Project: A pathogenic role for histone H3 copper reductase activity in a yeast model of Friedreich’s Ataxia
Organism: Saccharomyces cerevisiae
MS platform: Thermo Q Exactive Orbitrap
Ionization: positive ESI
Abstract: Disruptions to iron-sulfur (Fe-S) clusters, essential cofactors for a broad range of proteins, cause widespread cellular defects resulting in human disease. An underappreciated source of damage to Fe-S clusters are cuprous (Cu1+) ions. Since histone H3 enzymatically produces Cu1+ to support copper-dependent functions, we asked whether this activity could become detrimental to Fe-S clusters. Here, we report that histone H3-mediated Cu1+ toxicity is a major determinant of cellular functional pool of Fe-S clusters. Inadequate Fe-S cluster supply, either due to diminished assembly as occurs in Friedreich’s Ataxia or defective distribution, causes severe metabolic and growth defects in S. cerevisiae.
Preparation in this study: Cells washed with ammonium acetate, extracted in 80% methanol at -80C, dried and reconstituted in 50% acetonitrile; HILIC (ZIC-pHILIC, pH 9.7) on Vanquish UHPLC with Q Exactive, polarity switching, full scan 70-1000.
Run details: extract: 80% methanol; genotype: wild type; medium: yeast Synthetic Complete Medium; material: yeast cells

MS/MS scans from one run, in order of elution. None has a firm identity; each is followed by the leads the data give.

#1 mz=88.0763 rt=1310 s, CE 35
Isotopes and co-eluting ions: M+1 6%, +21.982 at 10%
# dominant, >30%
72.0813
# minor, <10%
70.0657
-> Tentative composition C4H10NO+.

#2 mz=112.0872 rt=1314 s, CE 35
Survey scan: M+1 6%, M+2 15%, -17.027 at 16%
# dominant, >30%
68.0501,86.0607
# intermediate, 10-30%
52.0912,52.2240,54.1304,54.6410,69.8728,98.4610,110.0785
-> Ion formula C5H10N3+; adduct and structure open. Much of the strong signal is not assigned to this ion.

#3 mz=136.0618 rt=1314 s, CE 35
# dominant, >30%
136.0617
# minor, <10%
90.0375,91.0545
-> Tentative composition C5H6N5+. A better scan would help confirm this. The spectrum may be mixed.

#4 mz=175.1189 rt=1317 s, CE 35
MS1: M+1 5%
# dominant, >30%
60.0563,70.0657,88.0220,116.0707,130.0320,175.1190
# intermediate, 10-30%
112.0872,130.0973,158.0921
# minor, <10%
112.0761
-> [M+H]+ of C6H14N4O2; probably Arginine, NC(N)=NCCCC(N)C(=O)O or a near isomer. Class: Carboxylic acids and derivatives. Confidence 0.80.
Ranked candidates for C6H14N4O2 [M+H]+: Arginine, NC(N)=NCCCC(N)C(=O)O: 0.44 | other: 0.56
Fragment ions: 70.0657 C4H8N+ | 112.0872 C5H10N3+ (loss of CH5NO2) | 116.0707 C5H10NO2+ (loss of CH5N3) | 130.0973 C5H12N3O+ (loss of CH3NO) | 158.0921 C6H12N3O2+ (loss of NH3) | 175.1190 precursor

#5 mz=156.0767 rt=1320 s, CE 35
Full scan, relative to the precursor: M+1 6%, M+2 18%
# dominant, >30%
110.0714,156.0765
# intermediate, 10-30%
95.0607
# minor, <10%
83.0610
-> [M+H]+ of C6H9N3O2; probably histidine, NC(Cc1c[nH]cn1)C(=O)O or a near isomer. Class: Carboxylic acids and derivatives. Confidence 0.77.
Ranked candidates for C6H9N3O2 [M+H]+: histidine, NC(Cc1c[nH]cn1)C(=O)O: 0.48 | other: 0.52
Fragment ions: 95.0607 C5H7N2+ (loss of CH3NO2) | 110.0714 C5H8N3+ (loss of CH2O2) | 156.0765 precursor

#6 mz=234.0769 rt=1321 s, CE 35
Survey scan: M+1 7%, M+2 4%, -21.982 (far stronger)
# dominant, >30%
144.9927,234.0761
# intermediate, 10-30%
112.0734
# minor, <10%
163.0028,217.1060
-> Ion C7H17NNaO4S+, likely [M+Na]+ of C7H17NO4S; structure open. Class: Organic sulfonic acids and derivatives. Confidence 0.87.
Ranked candidates for C7H17NO4S [M+Na]+: C[N+](C)(CCO)CCCS(=O)(=O)[O-]: 0.32 | other: 0.68
Fragment ions: 112.0734 C4H11NNaO+ | 144.9927 C3H6NaO3S+ (loss of C4H11NO) | 163.0028 C3H8NaO4S+ (loss of C4H9N) | 234.0761 precursor

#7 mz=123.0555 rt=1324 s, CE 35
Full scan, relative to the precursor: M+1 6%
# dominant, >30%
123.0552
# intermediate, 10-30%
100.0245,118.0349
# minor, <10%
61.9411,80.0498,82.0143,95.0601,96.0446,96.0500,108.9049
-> Tentative composition C6H7N2O+. This spectrum alone may not be enough to confirm it.

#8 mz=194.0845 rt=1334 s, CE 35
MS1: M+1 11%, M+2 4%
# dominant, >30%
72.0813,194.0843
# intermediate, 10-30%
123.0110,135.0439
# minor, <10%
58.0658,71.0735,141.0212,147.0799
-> Tentatively 3-[2-hydroxypropyl(methyl)amino]propane-1-sulfonic acid, CC(O)CN(C)CCCS(=O)(=O)O or a related isomer (C7H17NO4S, [M+H-H2O]+). Confidence 0.50.
Ranked candidates for C7H17NO4S [M+H-H2O]+: 3-[2-hydroxypropyl(methyl)amino]propane-1-sulfonic acid, CC(O)CN(C)CCCS(=O)(=O)O: 0.27 | C[N+](C)(CCO)CCCS(=O)(=O)[O-]: 0.03 | other: 0.70
Fragment ions: 58.0658 C3H8N+ | 72.0813 C4H10N+ | 123.0110 C3H7O3S+ (loss of C4H9N) | 194.0843 precursor

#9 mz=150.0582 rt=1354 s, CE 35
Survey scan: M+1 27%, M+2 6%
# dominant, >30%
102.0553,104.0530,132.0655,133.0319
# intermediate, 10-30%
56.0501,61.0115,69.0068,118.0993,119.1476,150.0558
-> Mass differences fit NH3 to 133.0319, CH2O2 to 104.0530, CH4S to 102.0553. Low-mass fragments fit 102.0553 C4H8NO2+, 56.0501 C3H6N+. Formula: undetermined. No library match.

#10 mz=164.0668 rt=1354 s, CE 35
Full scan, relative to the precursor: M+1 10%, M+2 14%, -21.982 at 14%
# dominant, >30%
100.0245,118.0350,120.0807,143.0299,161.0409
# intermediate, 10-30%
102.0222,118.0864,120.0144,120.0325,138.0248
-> Formula: undetermined. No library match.

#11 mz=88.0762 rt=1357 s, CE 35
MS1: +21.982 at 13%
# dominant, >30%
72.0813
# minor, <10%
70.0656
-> Ion formula C4H10NO+; adduct and structure open.

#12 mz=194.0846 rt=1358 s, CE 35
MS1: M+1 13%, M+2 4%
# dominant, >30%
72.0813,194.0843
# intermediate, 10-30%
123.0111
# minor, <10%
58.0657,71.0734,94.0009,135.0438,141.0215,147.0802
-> Tentatively 3-[2-hydroxypropyl(methyl)amino]propane-1-sulfonic acid, CC(O)CN(C)CCCS(=O)(=O)O or a related isomer (C7H17NO4S, [M+H-H2O]+). Confidence 0.50.
Ranked candidates for C7H17NO4S [M+H-H2O]+: 3-[2-hydroxypropyl(methyl)amino]propane-1-sulfonic acid, CC(O)CN(C)CCCS(=O)(=O)O: 0.27 | C[N+](C)(CCO)CCCS(=O)(=O)[O-]: 0.03 | other: 0.70
Fragment ions: 58.0657 C3H8N+ | 72.0813 C4H10N+ | 123.0111 C3H7O3S+ (loss of C4H9N) | 194.0843 precursor

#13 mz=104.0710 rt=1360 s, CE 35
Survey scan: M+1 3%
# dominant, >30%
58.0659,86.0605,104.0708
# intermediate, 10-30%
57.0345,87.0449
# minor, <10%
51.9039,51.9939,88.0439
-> [M+H]+ of C4H9NO2; best candidate, uncertain: 3-aminoisobutanoic acid, CC(CN)C(=O)O. Confidence 0.67.
Ranked candidates for C4H9NO2 [M+H]+: 3-aminoisobutanoic acid, CC(CN)C(=O)O: 0.67 | other: 0.33
Fragment ions: 57.0345 C3H5O+ (loss of CH5NO) | 58.0659 C3H8N+ (loss of CH2O2) | 86.0605 C4H8NO+ (loss of H2O) | 87.0449 C4H7O2+ (loss of NH3) | 104.0708 precursor

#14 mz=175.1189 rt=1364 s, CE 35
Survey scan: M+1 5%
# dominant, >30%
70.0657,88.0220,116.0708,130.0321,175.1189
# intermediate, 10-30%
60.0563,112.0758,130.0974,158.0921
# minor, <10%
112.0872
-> Ion formula C6H15N4O2+; adduct and structure open. Class: Carboxylic acids and derivatives. Confidence 1.00.
Fragment ions: 70.0657 C4H8N+ | 112.0872 C5H10N3+ (loss of CH5NO2) | 116.0708 C5H10NO2+ (loss of CH5N3) | 130.0974 C5H12N3O+ (loss of CH3NO) | 158.0921 C6H12N3O2+ (loss of NH3) | 175.1189 precursor

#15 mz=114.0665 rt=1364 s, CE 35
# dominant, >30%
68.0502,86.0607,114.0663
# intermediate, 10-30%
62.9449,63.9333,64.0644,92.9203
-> Tentative composition C4H8N3O+. The spectrum may be mixed.
